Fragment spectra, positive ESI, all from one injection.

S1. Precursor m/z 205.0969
pk 77.0014 1.5,
pk 117.0664 2.2,
pk 118.0654 14.5 (C8H8N+ (C3H5NO2 lost)),
pk 124.9985 1.6,
pk 128.9466 2.1,
pk 130.0636 3.3,
pk 131.0725 1.6,
pk 132.0818 11.9,
pk 133.0860 1.7,
pk 142.0648 3.7,
pk 144.0799 10.0 (C10H10N+ (CH3NO2 lost)),
pk 145.0835 1.5,
pk 146.0589 27.1 (C9H8NO+ (C2H5NO lost)),
pk 147.0628 4.8,
pk 159.0913 11.3 (C10H11N2+ (CH2O2 lost)),
pk 169.0847 2.9,
pk 170.0619 6.8,
pk 187.1003 1.7,
pk 188.0703 100.0 (C11H10NO2+ (NH3 lost)),
pk 189.0458 1.6,
pk 189.0728 28.9,
pk 205.0973 19.4 (precursor)
Interpretation: Ion C11H13N2O2+, likely [M+H]+ of C11H12N2O2; structure open. A better scan would help confirm this. (p = 0.84). RT 101 s.
Possible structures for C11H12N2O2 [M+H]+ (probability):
  Tryptophan, NC(Cc1c[nH]c2ccccc12)C(=O)O, p=24%
  other, p=76%

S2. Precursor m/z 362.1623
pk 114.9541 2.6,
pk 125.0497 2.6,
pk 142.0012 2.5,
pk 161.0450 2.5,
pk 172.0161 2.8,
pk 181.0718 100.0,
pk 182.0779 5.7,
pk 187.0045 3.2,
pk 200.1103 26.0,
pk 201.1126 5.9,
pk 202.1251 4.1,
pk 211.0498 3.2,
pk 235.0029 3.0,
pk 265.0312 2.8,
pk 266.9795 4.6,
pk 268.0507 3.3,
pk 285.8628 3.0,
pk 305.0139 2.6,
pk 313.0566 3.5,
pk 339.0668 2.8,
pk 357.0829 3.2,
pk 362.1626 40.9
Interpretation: Ranked ion formulas (unconfirmed): C16H28NO6S+, score 0.12. RT 101 s.

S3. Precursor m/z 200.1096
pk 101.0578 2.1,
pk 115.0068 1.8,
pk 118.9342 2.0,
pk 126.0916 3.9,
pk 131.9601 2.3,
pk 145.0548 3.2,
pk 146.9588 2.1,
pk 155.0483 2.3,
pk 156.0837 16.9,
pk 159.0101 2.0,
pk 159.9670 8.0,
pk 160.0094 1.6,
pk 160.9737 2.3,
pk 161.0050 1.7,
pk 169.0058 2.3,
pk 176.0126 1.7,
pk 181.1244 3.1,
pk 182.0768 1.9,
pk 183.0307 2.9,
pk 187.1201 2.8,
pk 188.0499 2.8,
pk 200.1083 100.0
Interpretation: [M+H]+ of C10H17NOS; best candidate, uncertain: Cevimeline, CC1OC2(CS1)CN1CCC2CC1. RT 101 s.

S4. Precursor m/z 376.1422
pk 85.0267 1.1,
pk 99.0051 0.9,
pk 113.0232 1.5,
pk 116.9865 0.6,
pk 156.0836 6.1 (C8H14NS+),
pk 157.0864 1.2,
pk 159.0269 0.6,
pk 200.1100 52.8 (C10H18NOS+),
pk 201.1133 10.5,
pk 202.1088 1.4,
pk 376.1428 100.0 (precursor)
Interpretation: Best ion formula, uncertain: C16H26NO7S+. (p = 0.55). RT 102 s.
Possible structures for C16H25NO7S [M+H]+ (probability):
  CC1OC2(CS1)C[N+]1(C3OC(C(=O)[O-])C(O)C(O)C3O)CCC2CC1, p=12%
  other, p=88%

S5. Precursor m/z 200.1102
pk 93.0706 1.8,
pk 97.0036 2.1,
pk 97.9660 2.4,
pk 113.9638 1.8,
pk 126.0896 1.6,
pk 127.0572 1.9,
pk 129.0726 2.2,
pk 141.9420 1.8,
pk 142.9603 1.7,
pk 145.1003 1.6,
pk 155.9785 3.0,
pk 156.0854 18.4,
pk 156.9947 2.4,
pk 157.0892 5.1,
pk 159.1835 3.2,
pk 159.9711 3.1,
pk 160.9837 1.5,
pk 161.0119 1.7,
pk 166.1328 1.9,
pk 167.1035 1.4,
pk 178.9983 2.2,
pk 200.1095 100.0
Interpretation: Best ion formula, uncertain: C10H18NOS+. RT 102 s.

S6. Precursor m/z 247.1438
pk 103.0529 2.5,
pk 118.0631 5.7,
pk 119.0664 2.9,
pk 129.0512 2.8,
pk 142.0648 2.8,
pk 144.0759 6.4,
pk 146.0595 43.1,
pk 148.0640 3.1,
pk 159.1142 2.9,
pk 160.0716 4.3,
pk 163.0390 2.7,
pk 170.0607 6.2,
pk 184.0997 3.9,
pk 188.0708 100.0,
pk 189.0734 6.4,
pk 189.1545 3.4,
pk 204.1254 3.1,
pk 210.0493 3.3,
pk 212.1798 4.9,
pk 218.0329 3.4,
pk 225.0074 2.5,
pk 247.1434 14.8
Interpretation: Composition C14H19N2O2+; not identified further. RT 102 s.

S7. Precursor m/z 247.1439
pk 97.9689 4.2,
pk 103.0447 3.9,
pk 117.0575 7.5,
pk 118.0636 34.9 (C8H8N+),
pk 124.0825 4.9,
pk 130.0081 3.7,
pk 133.0184 5.0,
pk 141.9617 3.7,
pk 142.0663 12.1,
pk 143.0734 11.4,
pk 144.0448 4.3,
pk 144.0815 20.0,
pk 146.0594 65.5 (C9H8NO+),
pk 146.9600 4.1,
pk 147.0623 7.1,
pk 161.0921 4.8,
pk 170.0593 3.7,
pk 188.0698 100.0 (C11H10NO2+ (C3H9N lost)),
pk 189.0735 14.4,
pk 201.1266 5.6,
pk 240.9787 3.7,
pk 247.1420 25.4 (precursor)
Interpretation: Composition C14H19N2O2+; not identified further. A better scan would help confirm this. (p = 0.97). RT 103 s.

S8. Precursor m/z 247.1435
pk 86.0982 2.9,
pk 117.0603 2.7,
pk 118.0668 6.0,
pk 119.0673 5.5,
pk 120.0795 2.5,
pk 124.0860 5.3,
pk 134.9805 3.4,
pk 141.9572 3.4,
pk 143.0711 3.3,
pk 144.0773 13.8,
pk 145.0509 2.9,
pk 146.0598 32.6 (C9H8NO+),
pk 147.0625 4.1,
pk 169.0855 2.8,
pk 170.0586 2.9,
pk 171.0624 3.6,
pk 188.0704 100.0 (C11H10NO2+ (C3H9N lost)),
pk 189.0675 10.3,
pk 199.0322 2.6,
pk 220.0441 2.5,
pk 240.9322 3.2,
pk 247.1442 28.2 (precursor)
Interpretation: Composition C14H19N2O2+; not identified further. A better scan would help confirm this. (p = 0.97). RT 104 s.

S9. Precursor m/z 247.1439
pk 85.0277 7.1 (C4H5O2+),
pk 97.9879 4.4,
pk 118.0652 17.3 (C8H8N+),
pk 118.0883 2.9,
pk 124.0854 3.0,
pk 131.9713 3.0,
pk 143.0796 3.2,
pk 144.0807 14.0 (C10H10N+),
pk 146.0605 56.8,
pk 148.0618 4.2,
pk 170.0603 7.4,
pk 170.9585 2.7,
pk 186.0854 2.7,
pk 187.0942 9.5,
pk 188.0115 2.7,
pk 188.0694 100.0 (C11H10NO2+ (C3H9N lost)),
pk 189.0731 6.0,
pk 199.0870 3.1,
pk 203.0595 2.7,
pk 224.0057 3.8,
pk 228.1014 2.9,
pk 247.1477 28.0
Interpretation: Composition C14H19N2O2+; not identified further. A better scan would help confirm this. (p = 0.97). RT 105 s.

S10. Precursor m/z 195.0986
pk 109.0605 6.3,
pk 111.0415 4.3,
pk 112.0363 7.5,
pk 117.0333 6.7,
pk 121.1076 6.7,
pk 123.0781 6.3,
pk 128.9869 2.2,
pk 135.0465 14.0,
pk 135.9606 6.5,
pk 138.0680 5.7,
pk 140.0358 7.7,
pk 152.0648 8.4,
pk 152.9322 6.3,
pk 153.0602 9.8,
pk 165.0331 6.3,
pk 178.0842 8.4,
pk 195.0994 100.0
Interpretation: Best ion formula, uncertain: C9H16NaO3+. A better scan would help confirm this. RT 106 s.

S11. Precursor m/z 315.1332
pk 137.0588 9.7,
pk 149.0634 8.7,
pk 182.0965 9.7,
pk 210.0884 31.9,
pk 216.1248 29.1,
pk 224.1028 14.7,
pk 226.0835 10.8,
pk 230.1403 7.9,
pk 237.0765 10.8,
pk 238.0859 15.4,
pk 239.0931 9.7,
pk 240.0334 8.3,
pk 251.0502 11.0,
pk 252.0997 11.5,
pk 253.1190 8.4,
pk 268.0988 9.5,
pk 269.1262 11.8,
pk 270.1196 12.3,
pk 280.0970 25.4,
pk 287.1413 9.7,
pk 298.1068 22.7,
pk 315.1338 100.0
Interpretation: Composition C17H19N2O4+; not identified further. RT 106 s.

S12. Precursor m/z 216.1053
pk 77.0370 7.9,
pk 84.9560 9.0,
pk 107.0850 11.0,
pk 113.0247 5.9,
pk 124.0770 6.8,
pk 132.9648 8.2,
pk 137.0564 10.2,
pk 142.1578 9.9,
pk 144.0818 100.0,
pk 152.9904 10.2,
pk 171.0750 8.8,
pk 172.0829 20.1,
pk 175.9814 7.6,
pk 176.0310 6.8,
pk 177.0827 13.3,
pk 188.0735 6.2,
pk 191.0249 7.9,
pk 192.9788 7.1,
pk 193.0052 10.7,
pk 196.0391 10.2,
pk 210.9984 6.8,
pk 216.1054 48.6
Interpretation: Fragments with one fitting formula: 107.0850 C8H11+. RT 109 s.

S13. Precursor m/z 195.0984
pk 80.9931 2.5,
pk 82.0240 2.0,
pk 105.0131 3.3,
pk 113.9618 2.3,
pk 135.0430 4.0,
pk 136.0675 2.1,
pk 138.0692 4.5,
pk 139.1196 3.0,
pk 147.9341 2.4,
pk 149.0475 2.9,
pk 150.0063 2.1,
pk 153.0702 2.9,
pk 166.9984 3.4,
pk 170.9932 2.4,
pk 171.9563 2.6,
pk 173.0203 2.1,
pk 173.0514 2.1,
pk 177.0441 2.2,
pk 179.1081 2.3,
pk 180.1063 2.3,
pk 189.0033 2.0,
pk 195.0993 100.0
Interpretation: Best ion formula, uncertain: C9H16NaO3+. A better scan would help confirm this. RT 109 s.

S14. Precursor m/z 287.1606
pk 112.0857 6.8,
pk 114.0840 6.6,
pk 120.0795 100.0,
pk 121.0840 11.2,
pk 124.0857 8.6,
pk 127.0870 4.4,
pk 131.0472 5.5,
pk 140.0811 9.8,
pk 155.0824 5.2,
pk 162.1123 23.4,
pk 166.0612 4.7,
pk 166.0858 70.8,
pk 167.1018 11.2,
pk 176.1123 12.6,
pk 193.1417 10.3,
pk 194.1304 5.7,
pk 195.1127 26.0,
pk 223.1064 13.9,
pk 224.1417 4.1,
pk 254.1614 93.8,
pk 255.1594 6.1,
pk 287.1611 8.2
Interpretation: Fragments with one fitting formula: 166.0858 C9H12NO2+, 162.1123 C7H16NO3+, 140.0811 C6H10N3O+, 124.0857 C6H10N3+, 120.0795 C8H10N+, 112.0857 C5H10N3+. Possible markers: 120.0795 (phenylalanine immonium). Ranked ion formulas (unconfirmed): C13H23N2O5+, score 0.12. RT 110 s.

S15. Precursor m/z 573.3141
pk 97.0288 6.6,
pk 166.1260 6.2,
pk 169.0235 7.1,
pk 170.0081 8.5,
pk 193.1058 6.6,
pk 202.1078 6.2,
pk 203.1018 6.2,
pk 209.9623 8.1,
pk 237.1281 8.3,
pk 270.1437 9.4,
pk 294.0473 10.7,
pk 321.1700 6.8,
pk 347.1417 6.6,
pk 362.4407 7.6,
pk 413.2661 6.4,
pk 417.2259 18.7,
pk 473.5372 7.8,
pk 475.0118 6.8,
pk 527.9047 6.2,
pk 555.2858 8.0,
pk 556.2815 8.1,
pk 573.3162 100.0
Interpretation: Fragments with one fitting formula: 170.0081 C6H4NO5+, 169.0235 C6H5N2O4+. RT 111 s.

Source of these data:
Organism or sample type: Homo sapiens
Acquired on: maXis 4G
Preparation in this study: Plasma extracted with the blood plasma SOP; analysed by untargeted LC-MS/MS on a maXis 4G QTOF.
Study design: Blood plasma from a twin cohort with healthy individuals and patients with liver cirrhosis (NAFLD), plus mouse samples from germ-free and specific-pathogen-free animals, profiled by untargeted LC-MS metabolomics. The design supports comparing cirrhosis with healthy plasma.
Material: blood plasma
Clinical group: liver cirrhosis
Title: Nobel twin study blood plasma
